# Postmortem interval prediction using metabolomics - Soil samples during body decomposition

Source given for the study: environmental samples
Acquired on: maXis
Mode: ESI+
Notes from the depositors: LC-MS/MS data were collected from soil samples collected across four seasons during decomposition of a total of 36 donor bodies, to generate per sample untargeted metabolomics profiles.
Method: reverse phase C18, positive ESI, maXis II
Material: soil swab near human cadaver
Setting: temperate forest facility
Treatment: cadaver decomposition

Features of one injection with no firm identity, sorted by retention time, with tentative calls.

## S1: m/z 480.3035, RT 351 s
246.1487/100% = C15H20NO2+,339.2878/89% = C21H39O3+,247.1525/41%,477.2879/30%,233.0725/29%,340.2809/27% = C20H38NO3+,186.1201/24%,104.0736/23%,355.2669/23%,173.1250/22%,464.1432/22%,183.1205/22%,216.0659/20%,169.1033/19%,228.1929/19%,226.2194/18%,461.3224/17%,269.1979/17%,156.1010/16% = C8H14NO2+,257.0911/16% = C12H18O4P+,163.0760/16% = C10H11O2+,307.0873/16%,199.1819/15%,478.1756/15%,383.1921/15%,227.2057/14%,267.1535/14%,337.1117/14%
Annotation: Tentative composition C23H47NO7P+. This scan alone may not settle the call.

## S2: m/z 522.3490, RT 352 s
184.0721/100% = C5H15NO4P+,522.3453/34%,185.0757/8%,519.2875/5%,227.1964/4%,520.3348/4%,337.1053/4%,95.0098/3%,238.9332/3%,519.3416/3%,227.1249/3%,393.2554/3%
Annotation: Tentative composition C26H53NO7P+.

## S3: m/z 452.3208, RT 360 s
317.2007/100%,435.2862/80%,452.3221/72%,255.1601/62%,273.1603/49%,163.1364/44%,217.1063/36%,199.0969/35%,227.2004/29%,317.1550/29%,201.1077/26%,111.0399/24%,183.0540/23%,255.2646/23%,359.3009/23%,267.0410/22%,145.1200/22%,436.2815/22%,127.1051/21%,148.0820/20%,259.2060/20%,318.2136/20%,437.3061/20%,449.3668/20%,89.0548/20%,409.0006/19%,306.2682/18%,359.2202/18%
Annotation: The ion is C22H46NO8+. This scan alone may not settle the call. Much of the strong signal is not assigned to this ion.

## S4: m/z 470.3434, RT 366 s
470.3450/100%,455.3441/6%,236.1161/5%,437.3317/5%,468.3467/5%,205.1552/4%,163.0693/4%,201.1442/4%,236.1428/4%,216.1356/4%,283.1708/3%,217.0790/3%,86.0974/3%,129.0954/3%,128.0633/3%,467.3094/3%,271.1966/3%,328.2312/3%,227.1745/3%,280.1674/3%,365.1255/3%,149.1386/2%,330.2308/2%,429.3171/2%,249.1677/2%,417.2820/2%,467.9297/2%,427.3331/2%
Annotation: Fragments with one fitting formula: 149.1386 C5H17N4O+, 86.0974 C5H12N+.

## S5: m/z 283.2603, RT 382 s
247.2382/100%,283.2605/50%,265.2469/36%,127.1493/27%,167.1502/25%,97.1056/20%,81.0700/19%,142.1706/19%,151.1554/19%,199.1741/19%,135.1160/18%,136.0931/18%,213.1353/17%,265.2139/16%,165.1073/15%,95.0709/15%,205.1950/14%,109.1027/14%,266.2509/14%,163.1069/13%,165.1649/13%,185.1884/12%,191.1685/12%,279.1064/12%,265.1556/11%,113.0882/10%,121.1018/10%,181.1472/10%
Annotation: Tentative composition C18H35O2+.

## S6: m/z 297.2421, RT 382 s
183.1378/100% = C11H19O2+,279.2317/46% = C18H31O2+ (H2O lost),251.2326/27%,153.1269/14% = C10H17O+,261.2143/14%,184.1437/10%,169.1562/9%,252.2382/8%,233.2156/7%,169.1359/5%,151.1457/5%,280.2160/5%,185.1484/4%,121.0935/4%,280.2372/4%,295.2199/4%,117.0661/4%,111.1156/3%,243.2069/3%,95.0889/3%,119.0762/3%,153.0635/3%,149.1315/3%,209.1544/3%,237.1441/3%,139.0730/3%
Annotation: Tentative composition C18H33O3+.

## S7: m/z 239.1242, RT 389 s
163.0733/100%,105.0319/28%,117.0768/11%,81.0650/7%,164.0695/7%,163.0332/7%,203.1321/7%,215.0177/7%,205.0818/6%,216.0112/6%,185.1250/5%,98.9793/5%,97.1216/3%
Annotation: The ion is C13H19O4+. This scan alone may not settle the call. Much of the strong signal is not assigned to this ion.

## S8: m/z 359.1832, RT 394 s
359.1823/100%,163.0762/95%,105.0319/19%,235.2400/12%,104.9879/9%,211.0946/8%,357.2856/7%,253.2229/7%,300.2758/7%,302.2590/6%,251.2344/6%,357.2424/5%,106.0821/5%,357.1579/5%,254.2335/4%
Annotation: Ranked ion formulas (unconfirmed): C14H32O8P+ (score 0.12, explains 43%).

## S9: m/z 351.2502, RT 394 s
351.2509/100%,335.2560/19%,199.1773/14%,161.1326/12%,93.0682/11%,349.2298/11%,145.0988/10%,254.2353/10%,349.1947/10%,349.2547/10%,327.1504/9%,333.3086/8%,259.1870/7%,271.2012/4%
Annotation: The ion is C19H36NaO4+. Another ion of the same compound would help confirm this.

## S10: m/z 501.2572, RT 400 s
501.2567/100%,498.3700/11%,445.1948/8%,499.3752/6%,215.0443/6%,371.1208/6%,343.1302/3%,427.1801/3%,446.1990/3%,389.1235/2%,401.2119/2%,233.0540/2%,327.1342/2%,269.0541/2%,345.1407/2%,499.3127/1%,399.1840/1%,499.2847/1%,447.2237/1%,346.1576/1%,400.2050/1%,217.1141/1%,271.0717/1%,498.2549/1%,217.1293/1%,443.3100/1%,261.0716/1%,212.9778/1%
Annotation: Neutral losses: 3 H2O to 447.2237, C4H8 to 445.1948.

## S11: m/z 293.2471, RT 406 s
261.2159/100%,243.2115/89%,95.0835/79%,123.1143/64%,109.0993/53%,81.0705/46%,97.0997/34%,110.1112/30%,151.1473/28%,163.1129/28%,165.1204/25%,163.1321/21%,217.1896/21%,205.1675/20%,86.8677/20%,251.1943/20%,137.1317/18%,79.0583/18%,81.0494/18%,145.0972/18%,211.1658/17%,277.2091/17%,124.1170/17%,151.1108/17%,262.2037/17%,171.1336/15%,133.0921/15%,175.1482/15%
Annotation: Neutral losses: CH5N to 262.2037. Fragments with one fitting formula: 97.0997 C7H13+, 81.0705 C6H9+.

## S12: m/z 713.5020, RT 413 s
255.2297/100% = C16H31O2+,256.2354/18%,713.5062/15% = C36H73O13+ (precursor),177.1136/5% = C8H17O4+,647.4371/4% = C34H63O11+ (C2H10O2 lost),647.4171/4%
Annotation: [M+H]+ of C36H72O13; a weak lead is CCCCCCCCCCCCCC(=O)OCCOCCOCCOCCOCCOCCOCCOCCOCCOCCOCCO or something close to it.
Ranked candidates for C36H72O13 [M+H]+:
- CCCCCCCCCCCCCC(=O)OCCOCCOCCOCCOCCOCCOCCOCCOCCOCCOCCO (0.69)
- other (0.31)

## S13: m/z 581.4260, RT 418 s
255.2309/100% = C16H31O2+,256.2315/25%,581.4254/13% = C30H61O10+ (precursor),233.0757/4%
Annotation: [M+H]+ of C30H60O10; a weak lead is CCCCCCCCCCCCCC(=O)OCCOCCOCCOCCOCCOCCOCCOCCO or something close to it.
Ranked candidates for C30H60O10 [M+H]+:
- CCCCCCCCCCCCCC(=O)OCCOCCOCCOCCOCCOCCOCCOCCO (0.65)
- other (0.35)

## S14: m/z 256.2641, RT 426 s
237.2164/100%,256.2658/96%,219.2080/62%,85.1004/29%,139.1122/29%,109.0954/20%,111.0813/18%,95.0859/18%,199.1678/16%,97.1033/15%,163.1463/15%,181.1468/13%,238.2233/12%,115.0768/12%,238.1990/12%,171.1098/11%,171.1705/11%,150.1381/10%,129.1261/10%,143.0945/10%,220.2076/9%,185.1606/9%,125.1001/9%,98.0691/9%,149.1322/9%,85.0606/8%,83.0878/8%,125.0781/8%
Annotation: Fragments with one fitting formula: 85.1004 C6H13+.

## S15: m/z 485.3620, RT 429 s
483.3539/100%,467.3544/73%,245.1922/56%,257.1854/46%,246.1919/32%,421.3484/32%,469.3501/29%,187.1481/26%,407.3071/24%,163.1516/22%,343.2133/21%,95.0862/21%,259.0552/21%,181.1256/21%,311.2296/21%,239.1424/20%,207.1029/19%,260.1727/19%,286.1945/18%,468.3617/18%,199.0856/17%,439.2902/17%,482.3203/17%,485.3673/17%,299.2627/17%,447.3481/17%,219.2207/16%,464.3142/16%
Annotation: Tentative composition C31H49O4+. Much of the strong signal is not assigned to this ion.
